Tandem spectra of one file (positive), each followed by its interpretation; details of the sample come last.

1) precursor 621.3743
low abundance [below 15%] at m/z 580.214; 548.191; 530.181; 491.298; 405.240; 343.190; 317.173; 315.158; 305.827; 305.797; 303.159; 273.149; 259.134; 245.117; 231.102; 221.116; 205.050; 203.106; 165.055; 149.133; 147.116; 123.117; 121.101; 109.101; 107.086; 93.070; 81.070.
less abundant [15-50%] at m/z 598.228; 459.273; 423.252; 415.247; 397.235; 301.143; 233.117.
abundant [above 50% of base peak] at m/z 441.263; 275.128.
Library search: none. Ranked ion formulas (unconfirmed): C29H59NaO10P+ (84% of fragment height). Small ions: 149.133 C11H17+, 147.116 C11H15+, 123.117 C9H15+, 121.101 C9H13+, 109.101 C8H13+, 107.086 C8H11+, 93.070 C7H9+, 81.070 C6H9+. Observed at 379 s.

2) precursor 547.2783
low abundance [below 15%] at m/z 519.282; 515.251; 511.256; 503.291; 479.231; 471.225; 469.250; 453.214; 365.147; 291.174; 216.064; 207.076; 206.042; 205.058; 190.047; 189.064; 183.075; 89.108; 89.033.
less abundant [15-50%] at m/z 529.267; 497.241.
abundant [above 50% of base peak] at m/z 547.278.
Ion C30H40N2NaO6+, likely [M+Na]+ of C30H40N2O6; structure open. Likely class: Prenol lipids. Another ion of the same compound would help confirm this. Confidence 0.78. Observed at 378 s.
Peak formulas, by exact mass: m/z 547.278 C30H40N2NaO6+ precursor | m/z 529.267 C30H38N2NaO5+ (loss of H2O) | m/z 519.282 C29H40N2NaO5+ (loss of CO) | m/z 515.251 C29H36N2NaO5+ (loss of CH4O) | m/z 503.291 C29H40N2NaO4+ (loss of CO2) | m/z 471.225 C27H32N2NaO4+ (loss of C3H8O2) | m/z 291.174 C21H23O+ | m/z 206.042 C8H9NNaO4+ | m/z 205.058 C8H10N2NaO3+ | m/z 190.047 C8H9NNaO3+

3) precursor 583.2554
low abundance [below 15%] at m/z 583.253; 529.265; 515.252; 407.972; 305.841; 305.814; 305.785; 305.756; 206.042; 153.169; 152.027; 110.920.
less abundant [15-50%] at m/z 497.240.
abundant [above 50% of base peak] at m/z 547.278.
Ion C30H41ClN2NaO6+, likely [M+Na]+ of C30H41ClN2O6; structure open. Likely class: Prenol lipids. Confidence 0.88. Observed at 384 s.
Peak formulas, by exact mass: m/z 583.253 C30H41ClN2NaO6+ precursor | m/z 547.278 C30H40N2NaO6+ (loss of HCl) | m/z 206.042 C8H9NNaO4+ | m/z 152.027 C8H7ClN+
Ranked candidates for C30H41ClN2O6 [M+Na]+: COC(C)C1C(C)CC2C3CC4C=CC(O)=C5C(=O)NC(CCCNC(=O)C=CCC4C3C(O)C(Cl)C21)C5=O (in silico), p=0.14 | none of these, p=0.86

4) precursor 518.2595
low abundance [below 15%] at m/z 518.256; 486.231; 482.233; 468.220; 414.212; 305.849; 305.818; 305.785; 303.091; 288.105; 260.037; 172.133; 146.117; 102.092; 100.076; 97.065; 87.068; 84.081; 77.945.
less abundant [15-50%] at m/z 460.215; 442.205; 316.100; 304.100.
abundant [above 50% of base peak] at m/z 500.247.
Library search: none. Ranked ion formulas (unconfirmed): C22H41NNaO11+ (89% of fragment height); C28H40NO6S+ (89% of fragment height). Small ions: 102.092 C5H12NO+. Observed at 332 s.

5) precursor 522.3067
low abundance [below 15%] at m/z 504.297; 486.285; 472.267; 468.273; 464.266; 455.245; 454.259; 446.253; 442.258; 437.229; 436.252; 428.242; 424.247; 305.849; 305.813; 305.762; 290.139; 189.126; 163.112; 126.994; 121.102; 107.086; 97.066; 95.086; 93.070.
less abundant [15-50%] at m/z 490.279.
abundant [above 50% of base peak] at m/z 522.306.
Ion formula probably C28H44NO8+. Confidence 0.85. Observed at 315 s.
Peak formulas, by exact mass: m/z 522.306 C28H44NO8+ precursor | m/z 504.297 C28H42NO7+ (loss of H2O) | m/z 490.279 C27H40NO7+ (loss of CH4O) | m/z 486.285 C28H40NO6+ (loss of 2 H2O) | m/z 468.273 C28H38NO5+ (loss of 3 H2O) | m/z 464.266 C25H38NO7+ (loss of C3H6O) | m/z 455.245 C27H35O6+ (loss of CH9NO2) | m/z 454.259 C27H36NO5+ (loss of CH8O3) | m/z 446.253 C25H36NO6+ (loss of C3H8O2) | m/z 442.258 C26H36NO5+ (loss of C2H8O3) | m/z 428.242 C25H34NO5+ (loss of C3H10O3) | m/z 424.247 C26H34NO4+ (loss of C2H10O4) | m/z 290.139 C16H20NO4+ | m/z 163.112 C11H15O+ | m/z 121.102 C9H13+ | m/z 107.086 C8H11+ | m/z 97.066 C6H9O+ | m/z 95.086 C7H11+ | m/z 93.070 C7H9+

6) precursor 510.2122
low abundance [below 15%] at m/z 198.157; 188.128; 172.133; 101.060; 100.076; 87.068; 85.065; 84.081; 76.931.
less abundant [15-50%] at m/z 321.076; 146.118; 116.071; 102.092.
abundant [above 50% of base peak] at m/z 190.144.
Likely Nenestatin A, CCC1(OC2CC(N(C)C)C(OC)C(C)O2)C=CC2=C3C(=O)c4c(O)ccc(O)c4C(=O)C3=CC2=C1O (C28H31NO8, [M+H]+). Confidence 0.71. Observed at 334 s.
Peak formulas, by exact mass: m/z 321.076 C19H13O5+ (piece *C1(CC)C=CC2=C3C(=O)c4c(O)ccc(O)c4C(=O)C3=CC2=C1O) | m/z 190.144 C9H20NO3+ (piece *OC1CC(N(C)C)C(OC)C(C)O1) | m/z 172.133 C9H18NO2+ (piece *C1CC(N(C)C)C(OC)C(C)O1) | m/z 146.118 C7H16NO2+ | m/z 116.071 C5H10NO2+ | m/z 102.092 C5H12NO+ | m/z 101.060 C5H9O2+ | m/z 100.076 C5H10NO+ | m/z 85.065 C5H9O+ | m/z 84.081 C5H10N+
Ranked candidates for C28H31NO8 [M+H]+: Nenestatin A, CCC1(OC2CC(N(C)C)C(OC)C(C)O2)C=CC2=C3C(=O)c4c(O)ccc(O)c4C(=O)C3=CC2=C1O, p=0.71 | none of these, p=0.29

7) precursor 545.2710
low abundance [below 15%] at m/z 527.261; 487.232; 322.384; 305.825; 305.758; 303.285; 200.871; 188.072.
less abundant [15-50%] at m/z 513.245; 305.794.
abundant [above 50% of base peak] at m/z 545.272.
Composition C28H42NaO9+; not identified further. Another ion of the same compound would help confirm this. Observed at 366 s.

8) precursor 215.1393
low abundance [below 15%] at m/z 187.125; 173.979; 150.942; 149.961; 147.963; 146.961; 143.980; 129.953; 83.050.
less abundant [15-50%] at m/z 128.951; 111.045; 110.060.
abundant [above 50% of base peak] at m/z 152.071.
Composition C10H19N2O3+; not identified further. This scan alone may not settle the call. Confidence 0.96. Observed at 88 s.
Peak formulas, by exact mass: m/z 152.071 C8H10NO2+ (loss of C2H9NO) | m/z 111.045 C6H7O2+ | m/z 110.060 C6H8NO+ | m/z 83.050 C5H7O+

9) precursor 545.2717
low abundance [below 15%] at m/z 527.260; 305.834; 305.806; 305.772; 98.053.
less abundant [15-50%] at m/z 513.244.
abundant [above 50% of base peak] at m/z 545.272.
Composition C28H42NaO9+; not identified further. Another ion of the same compound would help confirm this. Observed at 346 s.

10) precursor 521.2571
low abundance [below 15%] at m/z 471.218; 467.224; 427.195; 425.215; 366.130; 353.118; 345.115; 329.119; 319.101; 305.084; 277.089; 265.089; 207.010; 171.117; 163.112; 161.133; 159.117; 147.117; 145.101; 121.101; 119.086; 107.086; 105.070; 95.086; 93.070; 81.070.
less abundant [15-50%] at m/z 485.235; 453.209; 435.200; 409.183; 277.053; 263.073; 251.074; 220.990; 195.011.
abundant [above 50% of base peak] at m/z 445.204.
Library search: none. Ranked ion formulas (unconfirmed): C28H41O7S+ (96% of fragment height). Top candidate: [M+H]+ of C28H40O7S. Assuming C28H41O7S+: fragments: 485.235 C28H37O5S+, 467.224 C28H35O4S+, 453.209 C27H33O4S+, 445.204 C25H33O5S+, 435.200 C27H31O3S+, 427.195 C25H31O4S+, 425.215 C26H33O3S+, 409.183 C25H29O3S+, 345.115 C19H21O4S+, 319.101 C17H19O4S+, 305.084 C16H17O4S+, 277.089 C15H17O3S+, 277.053 C14H13O4S+, 265.089 C14H17O3S+, 263.073 C14H15O3S+, 251.074 C13H15O3S+, 207.010 C10H7O3S+, 195.011 C9H7O3S+, 171.117 C13H15+, 163.112 C11H15O+, 161.133 C12H17+, 159.117 C12H15+, 147.117 C11H15+, 145.101 C11H13+, 121.101 C9H13+, 119.086 C9H11+, 107.086 C8H11+, 105.070 C8H9+, 95.086 C7H11+, 93.070 C7H9+, 81.070 C6H9+. Mass differences fit 2 H2O to 485.235. Observed at 384 s.

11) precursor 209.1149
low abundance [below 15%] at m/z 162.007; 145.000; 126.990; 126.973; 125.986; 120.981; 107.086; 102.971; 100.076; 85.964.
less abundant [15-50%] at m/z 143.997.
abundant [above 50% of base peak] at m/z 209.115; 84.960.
Composition C10H18NaO3+; not identified further. Another ion of the same compound would help confirm this. Some main peaks are unassigned, so the spectrum may be mixed. Observed at 225 s.

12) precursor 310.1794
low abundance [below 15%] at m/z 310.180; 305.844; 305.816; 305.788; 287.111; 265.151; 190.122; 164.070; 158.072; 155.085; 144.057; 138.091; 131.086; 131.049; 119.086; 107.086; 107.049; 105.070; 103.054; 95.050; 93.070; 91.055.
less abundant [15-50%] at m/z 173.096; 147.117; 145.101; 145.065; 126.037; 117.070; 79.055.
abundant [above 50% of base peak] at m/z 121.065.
Ion formula probably C20H24NO2+. Confidence 0.84. Observed at 383 s.
Peak formulas, by exact mass: m/z 310.180 C20H24NO2+ precursor | m/z 173.096 C12H13O+ | m/z 164.070 C9H10NO2+ | m/z 147.117 C11H15+ | m/z 145.101 C11H13+ | m/z 145.065 C10H9O+ | m/z 131.086 C10H11+ | m/z 131.049 C9H7O+ | m/z 121.065 C8H9O+ | m/z 119.086 C9H11+ | m/z 117.070 C9H9+ | m/z 105.070 C8H9+ | m/z 103.054 C8H7+ | m/z 95.050 C6H7O+ | m/z 93.070 C7H9+ | m/z 91.055 C7H7+ | m/z 79.055 C6H7+

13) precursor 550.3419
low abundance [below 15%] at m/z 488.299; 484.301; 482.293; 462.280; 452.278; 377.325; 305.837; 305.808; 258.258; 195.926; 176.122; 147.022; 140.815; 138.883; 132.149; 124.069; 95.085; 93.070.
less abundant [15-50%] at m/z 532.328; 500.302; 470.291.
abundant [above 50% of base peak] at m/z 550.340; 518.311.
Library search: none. No confident formula. Small ions: 132.149 C6H18N3+, 95.085 C7H11+, 93.070 C7H9+. Observed at 378 s.

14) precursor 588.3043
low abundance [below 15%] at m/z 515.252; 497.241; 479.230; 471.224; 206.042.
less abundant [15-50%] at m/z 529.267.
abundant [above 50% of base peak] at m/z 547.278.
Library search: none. Ranked ion formulas (unconfirmed): C28H46NO12+ (96% of fragment height). Mass differences fit C3H9NO2 to 497.241. Observed at 377 s.

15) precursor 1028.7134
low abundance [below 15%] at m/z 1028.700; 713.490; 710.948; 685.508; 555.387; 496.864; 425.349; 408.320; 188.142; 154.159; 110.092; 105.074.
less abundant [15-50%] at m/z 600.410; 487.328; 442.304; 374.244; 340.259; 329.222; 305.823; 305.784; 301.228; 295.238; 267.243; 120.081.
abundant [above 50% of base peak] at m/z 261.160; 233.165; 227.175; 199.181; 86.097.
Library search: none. No confident formula. Small ions: 154.159 C10H20N+, 120.081 C8H10N+, 86.097 C5H12N+. Often a marker: 120.081 (phenylalanine immonium), 86.097 (leucine or isoleucine immonium); isomers are possible. Observed at 368 s.

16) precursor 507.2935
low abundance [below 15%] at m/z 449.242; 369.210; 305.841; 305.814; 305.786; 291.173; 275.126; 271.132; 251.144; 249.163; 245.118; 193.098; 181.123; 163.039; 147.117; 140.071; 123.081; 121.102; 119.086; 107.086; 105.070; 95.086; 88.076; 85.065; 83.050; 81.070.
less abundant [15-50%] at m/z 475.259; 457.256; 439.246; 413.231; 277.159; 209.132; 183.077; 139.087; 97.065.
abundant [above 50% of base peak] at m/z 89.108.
Ion formula probably C28H43O8+. This scan alone may not settle the call. Confidence 0.56. Observed at 382 s.
Peak formulas, by exact mass: m/z 439.246 C27H35O5+ (loss of CH8O3) | m/z 413.231 C25H33O5+ (loss of C3H10O3) | m/z 277.159 C20H21O+ | m/z 251.144 C18H19O+ | m/z 249.163 C19H21+ | m/z 245.118 C15H17O3+ | m/z 209.132 C16H17+ | m/z 181.123 C11H17O2+ | m/z 163.039 C9H7O3+ | m/z 147.117 C11H15+ | m/z 123.081 C8H11O+ | m/z 121.102 C9H13+ | m/z 119.086 C9H11+ | m/z 107.086 C8H11+ | m/z 105.070 C8H9+ | m/z 97.065 C6H9O+ | m/z 95.086 C7H11+ | m/z 85.065 C5H9O+ | m/z 83.050 C5H7O+ | m/z 81.070 C6H9+

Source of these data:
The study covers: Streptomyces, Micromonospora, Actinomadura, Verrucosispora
Mass spectrometer: Q Exactive
Study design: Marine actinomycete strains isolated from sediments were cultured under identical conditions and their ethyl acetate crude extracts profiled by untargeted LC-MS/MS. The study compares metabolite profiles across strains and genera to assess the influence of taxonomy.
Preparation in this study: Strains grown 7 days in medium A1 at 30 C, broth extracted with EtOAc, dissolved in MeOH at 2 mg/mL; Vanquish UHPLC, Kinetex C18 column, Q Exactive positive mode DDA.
Strain: PTE-065
Medium: medium A1
Method: Q Exactive, C18, positive mode
Time: 7 days
Extract: ethyl acetate
Material: bacterial culture crude extract
Study: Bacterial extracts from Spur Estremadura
